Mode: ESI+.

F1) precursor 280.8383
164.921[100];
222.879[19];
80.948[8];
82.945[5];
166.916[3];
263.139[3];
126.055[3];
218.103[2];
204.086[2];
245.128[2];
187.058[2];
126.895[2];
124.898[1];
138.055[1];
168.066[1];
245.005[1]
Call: Reads as inorganic or metal-containing ion. RT 0.8 min.

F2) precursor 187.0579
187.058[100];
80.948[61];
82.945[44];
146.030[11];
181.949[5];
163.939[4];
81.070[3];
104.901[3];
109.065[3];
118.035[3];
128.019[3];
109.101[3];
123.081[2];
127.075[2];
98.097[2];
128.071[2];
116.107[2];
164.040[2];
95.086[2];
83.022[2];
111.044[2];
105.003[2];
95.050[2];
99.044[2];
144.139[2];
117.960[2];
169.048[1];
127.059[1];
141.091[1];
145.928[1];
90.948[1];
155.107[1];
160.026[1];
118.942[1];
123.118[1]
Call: Ion formula probably C6H12NaO5+. This scan alone may not settle the call. Some main peaks are unassigned, so the spectrum may be mixed. RT 0.8 min.

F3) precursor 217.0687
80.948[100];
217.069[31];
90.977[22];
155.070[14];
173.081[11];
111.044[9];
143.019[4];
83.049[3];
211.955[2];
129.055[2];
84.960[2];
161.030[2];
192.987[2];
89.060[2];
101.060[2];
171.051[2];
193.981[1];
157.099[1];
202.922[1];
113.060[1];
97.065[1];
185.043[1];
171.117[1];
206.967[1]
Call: Reads as inorganic or metal-containing ion. RT 0.8 min.

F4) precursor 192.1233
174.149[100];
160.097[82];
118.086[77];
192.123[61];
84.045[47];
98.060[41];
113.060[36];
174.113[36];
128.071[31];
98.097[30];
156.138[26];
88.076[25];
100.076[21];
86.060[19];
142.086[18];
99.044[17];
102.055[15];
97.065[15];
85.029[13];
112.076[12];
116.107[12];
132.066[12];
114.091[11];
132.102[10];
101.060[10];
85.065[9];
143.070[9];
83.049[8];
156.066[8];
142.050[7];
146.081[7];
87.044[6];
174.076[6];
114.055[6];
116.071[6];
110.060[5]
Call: Likely formula C8H17NO4 ([M+H]+, ion C8H18NO4+). Likely class: Organooxygen compounds. RT 0.9 min.
Assigned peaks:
- m/z 83.049 C5H7O+
- m/z 84.045 C4H6NO+
- m/z 85.029 C4H5O2+
- m/z 85.065 C5H9O+
- m/z 86.060 C4H8NO+
- m/z 87.044 C4H7O2+
- m/z 88.076 C4H10NO+
- m/z 97.065 C6H9O+ (loss of C2H9NO3)
- m/z 98.060 C5H8NO+ (loss of C3H10O3)
- m/z 98.097 C6H12N+ (loss of C2H6O4)
- m/z 99.044 C5H7O2+ (loss of C3H11NO2)
- m/z 100.076 C5H10NO+ (loss of C3H8O3)
- m/z 101.060 C5H9O2+ (loss of C3H9NO2)
- m/z 102.055 C4H8NO2+ (loss of C4H10O2)
- m/z 110.060 C6H8NO+ (loss of C2H10O3)
- m/z 112.076 C6H10NO+ (loss of C2H8O3)
- m/z 113.060 C6H9O2+ (loss of C2H9NO2)
- m/z 114.055 C5H8NO2+ (loss of C3H10O2)
- m/z 114.091 C6H12NO+ (loss of C2H6O3)
- m/z 116.071 C5H10NO2+ (loss of C3H8O2)
- m/z 116.107 C6H14NO+ (loss of C2H4O3)
- m/z 118.086 C5H12NO2+ (loss of C3H6O2)
- m/z 128.071 C6H10NO2+ (loss of C2H8O2)
- m/z 132.066 C5H10NO3+ (loss of C3H8O)
- m/z 132.102 C6H14NO2+ (loss of C2H4O2)
- m/z 142.086 C7H12NO2+ (loss of CH6O2)
- m/z 143.070 C7H11O3+ (loss of CH7NO)
- m/z 146.081 C6H12NO3+ (loss of C2H6O)
- m/z 160.097 C7H14NO3+ (loss of CH4O)
- m/z 174.113 C8H16NO3+ (loss of H2O)
- m/z 192.123 C8H18NO4+ precursor

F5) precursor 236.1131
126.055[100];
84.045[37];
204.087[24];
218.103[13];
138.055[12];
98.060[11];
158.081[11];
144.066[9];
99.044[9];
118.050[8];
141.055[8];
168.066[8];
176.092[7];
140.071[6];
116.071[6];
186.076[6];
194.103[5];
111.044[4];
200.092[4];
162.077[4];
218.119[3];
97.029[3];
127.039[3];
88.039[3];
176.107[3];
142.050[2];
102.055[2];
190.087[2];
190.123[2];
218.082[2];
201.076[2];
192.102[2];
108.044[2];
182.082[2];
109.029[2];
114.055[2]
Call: [M+H]+ of C9H17NO6; probably Methyl 2-acetamido-2-deoxy-glucopyranoside, COC1OC(CO)C(O)C(O)C1NC(C)=O or a near isomer. Likely class: Organooxygen compounds. RT 0.9 min.
Assigned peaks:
- m/z 84.045 C4H6NO+
- m/z 98.060 C5H8NO+
- m/z 99.044 C5H7O2+
- m/z 116.071 C5H10NO2+
- m/z 118.050 C4H8NO3+
- m/z 126.055 C6H8NO2+
- m/z 138.055 C7H8NO2+ (loss of C2H10O4)
- m/z 140.071 C7H10NO2+ (loss of C2H8O4)
- m/z 141.055 C7H9O3+ (loss of C2H9NO3)
- m/z 144.066 C6H10NO3+ (loss of C3H8O3)
- m/z 158.081 C7H12NO3+ (loss of C2H6O3)
- m/z 168.066 C8H10NO3+ (loss of CH8O3)
- m/z 176.092 C7H14NO4+ (loss of C2H4O2)
- m/z 186.076 C8H12NO4+ (loss of CH6O2)
- m/z 194.103 C7H16NO5+ (loss of C2H2O)
- m/z 204.087 C8H14NO5+ (loss of CH4O)
- m/z 218.103 C9H16NO5+ (loss of H2O)

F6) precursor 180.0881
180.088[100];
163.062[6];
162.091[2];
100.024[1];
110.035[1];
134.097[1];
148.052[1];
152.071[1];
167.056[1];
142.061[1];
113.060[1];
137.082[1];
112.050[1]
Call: The ion is C7H10N5O+. RT 1.0 min.

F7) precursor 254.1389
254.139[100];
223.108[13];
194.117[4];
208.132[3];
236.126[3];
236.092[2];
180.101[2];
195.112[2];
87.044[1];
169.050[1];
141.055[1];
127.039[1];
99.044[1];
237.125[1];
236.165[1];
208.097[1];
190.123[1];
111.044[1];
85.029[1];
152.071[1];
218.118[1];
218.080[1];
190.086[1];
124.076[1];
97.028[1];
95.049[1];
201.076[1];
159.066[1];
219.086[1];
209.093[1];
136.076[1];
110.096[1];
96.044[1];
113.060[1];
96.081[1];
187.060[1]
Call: The ion is C13H20NO4+. This ion alone may not settle the call. RT 1.0 min.

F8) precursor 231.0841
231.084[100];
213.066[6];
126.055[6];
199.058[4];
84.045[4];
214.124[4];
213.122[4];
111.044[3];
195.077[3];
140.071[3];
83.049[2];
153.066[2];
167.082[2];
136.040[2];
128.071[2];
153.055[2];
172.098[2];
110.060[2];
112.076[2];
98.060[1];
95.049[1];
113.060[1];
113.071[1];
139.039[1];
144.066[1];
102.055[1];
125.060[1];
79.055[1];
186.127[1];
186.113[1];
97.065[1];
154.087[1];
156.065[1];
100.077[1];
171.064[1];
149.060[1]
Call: The ion is C8H16NaO6+. This scan alone may not settle the call. RT 1.0 min.

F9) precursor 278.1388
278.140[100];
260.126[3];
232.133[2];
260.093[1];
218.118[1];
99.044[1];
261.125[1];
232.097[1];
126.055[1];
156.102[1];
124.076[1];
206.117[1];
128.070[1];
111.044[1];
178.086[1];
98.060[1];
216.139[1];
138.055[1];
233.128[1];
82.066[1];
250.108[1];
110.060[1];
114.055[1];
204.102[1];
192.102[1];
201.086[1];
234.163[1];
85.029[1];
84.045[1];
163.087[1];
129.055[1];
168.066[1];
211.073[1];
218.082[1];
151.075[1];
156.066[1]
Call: The ion is C15H20NO4+. RT 1.0 min.
Assigned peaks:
- m/z 82.066 C5H8N+
- m/z 84.045 C4H6NO+
- m/z 85.029 C4H5O2+
- m/z 98.060 C5H8NO+
- m/z 99.044 C5H7O2+
- m/z 110.060 C6H8NO+
- m/z 111.044 C6H7O2+
- m/z 114.055 C5H8NO2+
- m/z 124.076 C7H10NO+
- m/z 126.055 C6H8NO2+
- m/z 128.070 C6H10NO2+
- m/z 129.055 C6H9O3+
- m/z 138.055 C7H8NO2+
- m/z 151.075 C9H11O2+
- m/z 156.066 C7H10NO3+
- m/z 156.102 C8H14NO2+
- m/z 168.066 C8H10NO3+
- m/z 178.086 C10H12NO2+
- m/z 192.102 C11H14NO2+ (loss of C4H6O2)
- m/z 204.102 C12H14NO2+ (loss of C3H6O2)
- m/z 206.117 C12H16NO2+ (loss of C3H4O2)
- m/z 216.139 C14H18NO+ (loss of CH2O3)
- m/z 218.118 C13H16NO2+ (loss of C2H4O2)
- m/z 232.097 C13H14NO3+ (loss of C2H6O)
- m/z 232.133 C14H18NO2+ (loss of CH2O2)
- m/z 250.108 C13H16NO4+ (loss of C2H4)
- m/z 278.140 C15H20NO4+ precursor

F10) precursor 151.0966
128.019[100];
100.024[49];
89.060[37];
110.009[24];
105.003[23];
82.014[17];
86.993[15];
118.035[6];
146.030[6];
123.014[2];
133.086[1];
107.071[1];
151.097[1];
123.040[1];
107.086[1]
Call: The ion is C6H15O4+. Some main peaks are unassigned, so the spectrum may be mixed. RT 1.1 min.

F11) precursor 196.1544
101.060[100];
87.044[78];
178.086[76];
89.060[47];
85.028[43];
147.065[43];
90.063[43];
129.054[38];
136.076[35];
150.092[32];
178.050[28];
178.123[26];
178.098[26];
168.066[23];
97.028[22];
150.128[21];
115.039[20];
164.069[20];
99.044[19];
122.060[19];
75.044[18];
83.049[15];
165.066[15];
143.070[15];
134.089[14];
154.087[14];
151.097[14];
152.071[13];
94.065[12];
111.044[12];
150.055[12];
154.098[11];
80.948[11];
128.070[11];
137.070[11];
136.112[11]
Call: Ion formula probably C8H22NO4+. RT 1.1 min.

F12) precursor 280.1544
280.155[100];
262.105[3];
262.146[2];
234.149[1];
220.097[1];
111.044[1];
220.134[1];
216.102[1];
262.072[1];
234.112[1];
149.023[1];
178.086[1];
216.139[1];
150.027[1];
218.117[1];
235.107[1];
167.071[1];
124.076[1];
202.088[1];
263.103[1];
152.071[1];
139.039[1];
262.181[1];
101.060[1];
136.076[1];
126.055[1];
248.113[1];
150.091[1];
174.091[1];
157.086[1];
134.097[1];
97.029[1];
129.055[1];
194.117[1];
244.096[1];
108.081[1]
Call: The ion is C15H22NO4+. RT 1.1 min.
Assigned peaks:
- m/z 97.029 C5H5O2+
- m/z 101.060 C5H9O2+
- m/z 108.081 C7H10N+
- m/z 111.044 C6H7O2+
- m/z 124.076 C7H10NO+
- m/z 126.055 C6H8NO2+
- m/z 129.055 C6H9O3+
- m/z 134.097 C9H12N+
- m/z 136.076 C8H10NO+
- m/z 139.039 C7H7O3+
- m/z 149.023 C8H5O3+
- m/z 150.091 C9H12NO+
- m/z 152.071 C8H10NO2+
- m/z 157.086 C8H13O3+
- m/z 167.071 C9H11O3+
- m/z 174.091 C11H12NO+
- m/z 178.086 C10H12NO2+
- m/z 194.117 C11H16NO2+ (loss of C4H6O2)
- m/z 216.102 C13H14NO2+ (loss of C2H8O2)
- m/z 216.139 C14H18NO+ (loss of CH2O2 + H2O)
- m/z 218.117 C13H16NO2+ (loss of C2H6O2)
- m/z 220.097 C12H14NO3+ (loss of C3H8O)
- m/z 220.134 C13H18NO2+ (loss of C2H4O2)
- m/z 234.112 C13H16NO3+ (loss of C2H6O)
- m/z 234.149 C14H20NO2+ (loss of CH2O2)
- m/z 280.155 C15H22NO4+ precursor

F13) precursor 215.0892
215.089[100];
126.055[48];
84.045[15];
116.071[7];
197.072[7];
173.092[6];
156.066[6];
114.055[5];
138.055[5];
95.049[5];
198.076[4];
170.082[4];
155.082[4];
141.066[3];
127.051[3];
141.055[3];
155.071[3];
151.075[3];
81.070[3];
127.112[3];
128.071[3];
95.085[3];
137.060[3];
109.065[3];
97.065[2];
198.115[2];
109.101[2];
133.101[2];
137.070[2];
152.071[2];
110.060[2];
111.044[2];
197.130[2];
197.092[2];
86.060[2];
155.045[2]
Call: Ion formula probably C8H16NaO5+. This scan alone may not settle the call. RT 1.1 min.

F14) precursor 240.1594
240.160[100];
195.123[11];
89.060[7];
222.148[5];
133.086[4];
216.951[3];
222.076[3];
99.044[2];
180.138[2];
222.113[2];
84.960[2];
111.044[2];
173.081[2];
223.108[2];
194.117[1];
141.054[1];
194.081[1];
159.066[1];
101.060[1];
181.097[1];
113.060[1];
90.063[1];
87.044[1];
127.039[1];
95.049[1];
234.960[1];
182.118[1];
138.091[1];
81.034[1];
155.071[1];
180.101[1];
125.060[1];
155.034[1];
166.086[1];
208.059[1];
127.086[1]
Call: Ion formula probably C13H22NO3+. The call may need more than this one scan. RT 1.2 min.

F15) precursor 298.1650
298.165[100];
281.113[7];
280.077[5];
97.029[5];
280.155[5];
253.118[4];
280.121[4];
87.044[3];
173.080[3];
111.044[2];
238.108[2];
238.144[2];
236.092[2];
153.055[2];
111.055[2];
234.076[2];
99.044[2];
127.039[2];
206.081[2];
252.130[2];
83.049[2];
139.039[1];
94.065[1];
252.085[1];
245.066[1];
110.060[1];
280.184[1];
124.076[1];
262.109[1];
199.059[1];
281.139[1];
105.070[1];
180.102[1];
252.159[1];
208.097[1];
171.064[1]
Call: Likely formula C15H23NO5 ([M+H]+, ion C15H24NO5+). RT 1.2 min.
Assigned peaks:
- m/z 83.049 C5H7O+
- m/z 87.044 C4H7O2+
- m/z 94.065 C6H8N+
- m/z 97.029 C5H5O2+
- m/z 99.044 C5H7O2+
- m/z 105.070 C8H9+
- m/z 110.060 C6H8NO+
- m/z 111.044 C6H7O2+
- m/z 124.076 C7H10NO+
- m/z 127.039 C6H7O3+
- m/z 139.039 C7H7O3+
- m/z 153.055 C8H9O3+
- m/z 173.080 C8H13O4+
- m/z 180.102 C10H14NO2+
- m/z 208.097 C11H14NO3+ (loss of C4H10O2)
- m/z 236.092 C12H14NO4+ (loss of C3H10O)
- m/z 238.108 C12H16NO4+ (loss of C3H8O)
- m/z 238.144 C13H20NO3+ (loss of C2H4O2)
- m/z 280.155 C15H22NO4+ (loss of H2O)
- m/z 281.139 C15H21O5+ (loss of NH3)
- m/z 298.165 C15H24NO5+ precursor

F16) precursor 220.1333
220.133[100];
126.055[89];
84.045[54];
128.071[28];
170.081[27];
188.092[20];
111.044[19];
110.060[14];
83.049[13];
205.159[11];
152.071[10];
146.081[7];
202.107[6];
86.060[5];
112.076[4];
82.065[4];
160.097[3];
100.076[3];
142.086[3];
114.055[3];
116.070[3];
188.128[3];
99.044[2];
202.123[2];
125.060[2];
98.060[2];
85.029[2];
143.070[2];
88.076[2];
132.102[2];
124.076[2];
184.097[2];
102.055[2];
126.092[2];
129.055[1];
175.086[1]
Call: Likely formula C13H17NO2 ([M+H]+, ion C13H18NO2+). RT 1.2 min.
Assigned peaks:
- m/z 82.065 C5H8N+
- m/z 83.049 C5H7O+
- m/z 84.045 C4H6NO+
- m/z 86.060 C4H8NO+
- m/z 110.060 C6H8NO+
- m/z 111.044 C6H7O2+
- m/z 112.076 C6H10NO+
- m/z 126.055 C6H8NO2+ (loss of C7H10)
- m/z 128.071 C6H10NO2+ (loss of C7H8)
- m/z 152.071 C8H10NO2+ (loss of C5H8)
- m/z 220.133 C13H18NO2+ precursor

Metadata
Source given for the study: Ocean Environmental Samples
Instrument: Q Exactive
Method: Q Exactive
Study: 220420 EcoHABMBARI0421 EnvMetabOrbi
Accession: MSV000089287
